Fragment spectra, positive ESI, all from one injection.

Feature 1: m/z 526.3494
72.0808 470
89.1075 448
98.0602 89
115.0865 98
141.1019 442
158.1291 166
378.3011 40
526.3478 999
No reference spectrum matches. No formula scored well. By mass alone: 115.0865 C5H11N2O+, 89.1075 C4H13N2+, 72.0808 C4H10N+. Retention 524 s.

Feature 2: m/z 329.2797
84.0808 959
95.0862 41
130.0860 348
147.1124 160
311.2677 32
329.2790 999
[M+H]+ of C18H36N2O3; a weak lead is Lauroyl Lysine, CCCCCCCCCCCC(=O)NCCCCC(N)C(=O)O or something close to it. Class: Carboxylic acids and derivatives. Retention 527 s.
Assigned peaks: m/z 329.2790 precursor; m/z 147.1124 C6H15N2O2+; m/z 130.0860 C6H12NO2+; m/z 95.0862 C7H11+; m/z 84.0808 C5H10N+
Possible structures for C18H36N2O3 [M+H]+ (probability): 0.64 Lauroyl Lysine, CCCCCCCCCCCC(=O)NCCCCC(N)C(=O)O; 0.10 Lys-C12:0, CCCCCCCCCCCC(=O)NC(CCCCN)C(=O)O; 0.26 none of these

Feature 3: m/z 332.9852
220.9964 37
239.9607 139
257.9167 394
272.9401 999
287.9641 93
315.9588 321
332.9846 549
Reads as inorganic or metal-containing ion. Retention 531 s.

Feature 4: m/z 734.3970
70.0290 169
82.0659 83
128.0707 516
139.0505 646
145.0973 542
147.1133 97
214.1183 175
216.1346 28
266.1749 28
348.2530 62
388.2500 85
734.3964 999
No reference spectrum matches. No formula scored well. By mass alone: 82.0659 C5H8N+, 70.0290 C3H4NO+. Retention 550 s.

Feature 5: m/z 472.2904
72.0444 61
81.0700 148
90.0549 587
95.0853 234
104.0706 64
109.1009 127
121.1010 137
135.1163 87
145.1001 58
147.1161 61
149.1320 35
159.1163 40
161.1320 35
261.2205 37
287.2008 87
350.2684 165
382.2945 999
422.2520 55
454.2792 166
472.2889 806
Likely formula C24H41NO8 ([M+H]+, ion C24H42NO8+). Class: Carboxylic acids and derivatives. Retention 559 s.
Assigned peaks: m/z 472.2889 precursor; m/z 454.2792 C24H40NO7+ loss of H2O; m/z 422.2520 C23H36NO6+ loss of CH6O2; m/z 382.2945 C22H40NO4+ loss of C2H2O4; m/z 350.2684 C21H36NO3+; m/z 159.1163 C12H15+; m/z 147.1161 C11H15+; m/z 145.1001 C11H13+; m/z 135.1163 C10H15+; m/z 121.1010 C9H13+; m/z 109.1009 C8H13+; m/z 104.0706 C4H10NO2+; m/z 95.0853 C7H11+; m/z 90.0549 C3H8NO2+; m/z 81.0700 C6H9+; m/z 72.0444 C3H6NO+

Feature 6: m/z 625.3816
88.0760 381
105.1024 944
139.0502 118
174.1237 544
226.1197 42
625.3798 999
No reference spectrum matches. No formula scored well. By mass alone: 105.1024 C4H13N2O+, 88.0760 C4H10NO+. Retention 568 s.

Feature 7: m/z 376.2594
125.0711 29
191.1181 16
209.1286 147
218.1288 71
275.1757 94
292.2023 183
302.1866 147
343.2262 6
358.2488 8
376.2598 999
Tentatively CC(C)(C)C(=O)Nc1cc(NC(=O)C(C)(C)C)cc(NC(=O)C(C)(C)C)c1 (C21H33N3O3, [M+H]+). Class: Benzene and substituted derivatives. Retention 572 s.
Assigned peaks: m/z 376.2598 precursor; m/z 358.2488 C21H32N3O2+ loss of H2O; m/z 302.1866 C17H24N3O2+ loss of C4H10O; m/z 275.1757 C16H23N2O2+; m/z 218.1288 C12H16N3O+; m/z 209.1286 C11H17N2O2+; m/z 191.1181 C11H15N2O+; m/z 125.0711 C6H9N2O+
Possible structures for C21H33N3O3 [M+H]+ (probability): 0.69 CC(C)(C)C(=O)Nc1cc(NC(=O)C(C)(C)C)cc(NC(=O)C(C)(C)C)c1; 0.31 none of these

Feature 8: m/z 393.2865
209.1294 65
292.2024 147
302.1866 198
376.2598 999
Tentatively CC(C)(C)C(=O)Nc1cc(NC(=O)C(C)(C)C)cc(NC(=O)C(C)(C)C)c1 (C21H33N3O3, [M+NH4]+). Class: Benzene and substituted derivatives. Retention 572 s.
Assigned peaks: m/z 376.2598 C21H34N3O3+ loss of NH3; m/z 292.2024 C16H26N3O2+; m/z 209.1294 C11H17N2O2+
Possible structures for C21H33N3O3 [M+NH4]+ (probability): 0.65 CC(C)(C)C(=O)Nc1cc(NC(=O)C(C)(C)C)cc(NC(=O)C(C)(C)C)c1; 0.05 N-[3,5-bis(2-methylbutanoylamino)phenyl]-2-methylbutanamide, CCC(C)C(=O)Nc1cc(NC(=O)C(C)CC)cc(NC(=O)C(C)CC)c1; 0.30 none of these

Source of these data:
Organism or sample type: Burkholderia cenocepacia
Instrument: impact II
Medium: LB
Time: 48 h
Extract: solid-phase extraction
Strain: J21315
Dataset: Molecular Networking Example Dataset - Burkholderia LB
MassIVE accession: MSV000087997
